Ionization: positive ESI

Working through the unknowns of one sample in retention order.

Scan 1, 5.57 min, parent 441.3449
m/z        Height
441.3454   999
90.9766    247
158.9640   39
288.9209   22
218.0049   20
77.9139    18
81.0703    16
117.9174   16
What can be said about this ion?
Tentative composition C26H46N2NaO2+. Another ion of the same compound would help confirm this.

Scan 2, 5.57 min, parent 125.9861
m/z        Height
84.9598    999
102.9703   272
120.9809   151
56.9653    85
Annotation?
Reads as calcium adduct ion (CaC3H4NO2+).

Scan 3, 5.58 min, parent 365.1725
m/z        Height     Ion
365.1732   999        C21H26NaO4+ (precursor)
229.1205   390        C13H18NaO2+
90.9768    122
64.9776    47
206.9293   40
224.9391   36
177.1160   31
350.9829   31
217.1450   28
298.2846   27
65.9140    23
60.0509    23
Annotation?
Tentative composition C21H26NaO4+. A better scan would help confirm this.

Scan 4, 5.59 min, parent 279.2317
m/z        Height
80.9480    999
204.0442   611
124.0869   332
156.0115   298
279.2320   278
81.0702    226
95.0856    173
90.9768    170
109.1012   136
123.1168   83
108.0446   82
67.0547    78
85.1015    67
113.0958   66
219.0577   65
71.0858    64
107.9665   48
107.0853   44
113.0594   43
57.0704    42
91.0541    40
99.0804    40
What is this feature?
Tentative composition C18H31O2+.

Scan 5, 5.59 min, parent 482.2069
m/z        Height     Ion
465.1804   999        C20H35O8P2+ loss of NH3
331.1293   853
433.1537   656        C19H31O7P2+ loss of CH7NO
387.1911   502
377.0911   360
83.0494    262        C5H7O+
175.0153   232        C6H8O4P+
90.9765    231
117.0096   114
278.8942   93
181.0258   91         C5H10O5P+
80.9479    78
332.1344   62
396.1966   58
288.9196   56
119.1454   53
Identity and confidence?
Tentative composition C20H38NO8P2+.

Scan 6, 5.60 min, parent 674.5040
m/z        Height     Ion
59.0496    999        C3H7O+
117.0910   422        C6H13O2+
175.1326   133        C9H19O3+
57.0340    79         C3H5O+
104.1071   31
115.0756   26
447.3485   21
233.1747   20
Identity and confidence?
Likely PPG (11), CC(O)COC(C)COC(C)COC(C)COC(C)COC(C)COC(C)COC(C)COC(C)COC(C)COC(C)CO (C33H68O12, [M+NH4]+). Class: Organooxygen compounds.
Possible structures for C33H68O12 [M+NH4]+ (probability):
PPG (11), CC(O)COC(C)COC(C)COC(C)COC(C)COC(C)COC(C)COC(C)COC(C)COC(C)COC(C)CO, p=0.83
not listed, p=0.17

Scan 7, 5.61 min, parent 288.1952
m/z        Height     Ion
200.1434   999        C14H18N+ loss of C4H8O2
218.1541   551        C14H20NO+ loss of C4H6O
125.0961   378        C8H13O+
57.0340    351        C3H5O+
146.0964   237        C10H12N+
90.9766    204
288.1954   174        C18H26NO2+ (precursor)
172.1121   140        C12H14N+
162.1278   137        C11H16N+
232.1696   125        C15H22NO+ loss of C3H4O
164.1070   99         C10H14NO+
71.0494    92         C4H7O+
201.1466   68
106.0651   56         C7H8N+
220.9348   52
94.0651    44         C6H8N+
219.1575   40
144.0807   26
171.1043   23
158.0968   23
107.0854   22
270.1846   21
Best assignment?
Tentative composition C18H26NO2+. A better scan would help confirm this.

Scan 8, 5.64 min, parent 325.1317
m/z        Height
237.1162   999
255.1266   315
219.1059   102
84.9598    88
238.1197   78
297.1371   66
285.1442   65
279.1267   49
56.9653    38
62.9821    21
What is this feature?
Reads as calcium adduct ion (CaC15H25O5+).

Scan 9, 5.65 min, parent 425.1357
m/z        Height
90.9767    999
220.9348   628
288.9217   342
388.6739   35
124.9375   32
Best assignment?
Tentative composition C22H26KO6+. Another ion of the same compound would help confirm this. Much of the strong signal is not assigned to this ion.

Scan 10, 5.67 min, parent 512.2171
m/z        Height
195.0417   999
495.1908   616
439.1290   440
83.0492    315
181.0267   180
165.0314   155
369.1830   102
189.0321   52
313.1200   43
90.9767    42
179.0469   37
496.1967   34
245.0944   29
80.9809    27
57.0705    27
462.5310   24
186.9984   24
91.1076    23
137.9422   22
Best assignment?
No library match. Formula candidates: C21H40NO9P2+ 0.68. Under C21H40NO9P2+: fragments: 495.1908 C21H37O9P2+, 439.1290 C17H29O9P2+, 369.1830 C19H30O5P+, 313.1200 C15H22O5P+, 195.0417 C6H12O5P+, 189.0321 C7H10O4P+, 181.0267 C5H10O5P+, 165.0314 C5H10O4P+, 83.0492 C5H7O+. Losses from the precursor: NH3 to 495.1908.

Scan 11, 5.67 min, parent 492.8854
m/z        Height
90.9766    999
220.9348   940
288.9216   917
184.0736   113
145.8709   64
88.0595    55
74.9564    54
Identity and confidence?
Reads as inorganic or metal-containing ion.

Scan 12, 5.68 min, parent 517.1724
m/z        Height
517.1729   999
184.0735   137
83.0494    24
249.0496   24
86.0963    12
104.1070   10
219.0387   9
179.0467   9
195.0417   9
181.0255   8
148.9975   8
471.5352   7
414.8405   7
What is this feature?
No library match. Formula: undetermined. Fragments with one fitting formula: 104.1070 C5H14NO+, 86.0963 C5H12N+, 83.0494 C5H7O+.

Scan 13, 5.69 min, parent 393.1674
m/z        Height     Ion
393.1676   999        C22H26NaO5+ (precursor)
85.0285    171        C4H5O2+
149.0233   60         C8H5O3+
60.0812    40
150.0268   38
64.9778    21
71.0856    14         C5H11+
121.1015   13         C9H13+
107.0857   13         C8H11+
95.0856    12         C7H11+
333.2029   12
81.0702    12         C6H9+
376.2559   10
93.0700    9          C7H9+
57.0704    8          C4H9+
63.9272    7
Which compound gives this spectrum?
Tentative composition C22H26NaO5+. Another ion of the same compound would help confirm this.

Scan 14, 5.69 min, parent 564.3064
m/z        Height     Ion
146.9818   999        C2H5NaO4P+
86.0966    350        C5H12N+
505.2319   329        C25H39NaO7P+ loss of C3H9N
381.2394   246
564.3085   153        C28H48NNaO7P+ (precursor)
359.2600   115        C26H33N+•
79.0547    46         C6H7+
104.1069   41         C5H14NO+
93.0695    40
81.0698    40
506.2343   39
372.3288   37
416.1014   35
105.0700   34
121.1009   29
412.9496   28
83.9498    27
Which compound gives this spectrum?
Probably LPC 20:5, C28H48NO7P, as [M+Na]+.

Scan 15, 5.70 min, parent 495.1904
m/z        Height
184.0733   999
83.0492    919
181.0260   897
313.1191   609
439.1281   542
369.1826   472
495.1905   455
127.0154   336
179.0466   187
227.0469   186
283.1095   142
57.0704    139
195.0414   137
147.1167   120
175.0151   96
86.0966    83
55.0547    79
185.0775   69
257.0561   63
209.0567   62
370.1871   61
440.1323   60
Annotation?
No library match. Formula: undetermined. Losses from the precursor: C4H8 to 439.1281. Fragments with one fitting formula: 147.1167 C11H15+, 86.0966 C5H12N+, 83.0492 C5H7O+, 57.0704 C4H9+, 55.0547 C4H7+.

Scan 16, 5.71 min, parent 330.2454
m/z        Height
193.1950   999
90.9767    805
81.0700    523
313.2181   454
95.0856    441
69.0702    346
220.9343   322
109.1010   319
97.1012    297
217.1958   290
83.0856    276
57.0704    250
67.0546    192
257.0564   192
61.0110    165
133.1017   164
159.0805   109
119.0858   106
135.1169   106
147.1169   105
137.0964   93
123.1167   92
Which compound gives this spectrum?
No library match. Formula: undetermined. Losses from the precursor: NH3 to 313.2181. Fragments with one fitting formula: 123.1167 C9H15+, 119.0858 C9H11+, 109.1010 C8H13+, 97.1012 C7H13+, 95.0856 C7H11+, 83.0856 C6H11+, 81.0700 C6H9+, 69.0702 C5H9+, 67.0546 C5H7+, 57.0704 C4H9+.

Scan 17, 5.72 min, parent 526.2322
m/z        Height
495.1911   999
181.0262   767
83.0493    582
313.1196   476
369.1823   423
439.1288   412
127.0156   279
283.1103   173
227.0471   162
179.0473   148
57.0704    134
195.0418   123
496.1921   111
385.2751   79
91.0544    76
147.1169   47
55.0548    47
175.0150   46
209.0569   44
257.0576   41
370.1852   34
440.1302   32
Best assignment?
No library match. Formula candidates: C22H42NO9P2+ 0.17. Losses from the precursor: CH5N to 495.1911. Fragments with one fitting formula: 91.0544 C7H7+, 83.0493 C5H7O+, 57.0704 C4H9+.

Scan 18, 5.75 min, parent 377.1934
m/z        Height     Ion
359.1830   999        C19H28NaO5+ loss of H2O
377.1929   322        C19H30NaO6+ (precursor)
321.1307   194        C15H22NaO6+ loss of C4H8
360.1866   131
288.0961   37
261.1092   22
320.1225   21
Which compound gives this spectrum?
Tentative composition C19H30NaO6+.
Possible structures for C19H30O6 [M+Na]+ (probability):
3,4-dibutoxy-2-butyl-5,6-dihydroxybenzoic acid, CCCCOc1c(O)c(O)c(C(=O)O)c(CCCC)c1OCCCC, p=0.14
not listed, p=0.86

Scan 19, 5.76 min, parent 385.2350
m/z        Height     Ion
385.2350   999        C22H34NaO4+ (precursor)
105.0699   376        C8H9+
111.0442   72         C6H7O2+
232.9277   62
121.0645   58         C8H9O+
250.9386   56
249.1126   55         C14H17O4+
119.0491   40         C8H7O+
263.1640   40         C16H23O3+
83.0492    39         C5H7O+
85.0287    15
93.0696    13
130.0500   12
239.8088   12
291.1555   12
109.0648   11
293.2240   11
344.6916   11
59.0497    11
99.0798    10
97.0648    10
135.0531   10
What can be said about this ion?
Tentative composition C22H34NaO4+. A better scan would help confirm this.

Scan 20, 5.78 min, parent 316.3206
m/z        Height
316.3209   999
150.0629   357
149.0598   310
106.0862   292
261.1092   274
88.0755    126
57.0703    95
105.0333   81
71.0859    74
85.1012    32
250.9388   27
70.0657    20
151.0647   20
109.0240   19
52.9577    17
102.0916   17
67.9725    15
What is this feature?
Ion formula C19H42NO2+; adduct and structure open.

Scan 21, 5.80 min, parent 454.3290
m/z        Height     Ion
104.1070   999        C5H14NO+
184.0733   140        C5H15NO4P+
454.3289   128        C22H49NO6P+ (precursor)
86.0965    105        C5H12N+
124.9999   61         C2H6O4P+
140.0682   35
105.1102   26
Which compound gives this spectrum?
Probably LPC O-14:0, C22H48NO6P, as [M+H]+.

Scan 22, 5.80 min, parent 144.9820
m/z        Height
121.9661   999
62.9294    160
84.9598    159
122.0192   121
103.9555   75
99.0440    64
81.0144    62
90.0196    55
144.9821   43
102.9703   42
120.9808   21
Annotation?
Reads as inorganic or metal-containing ion.
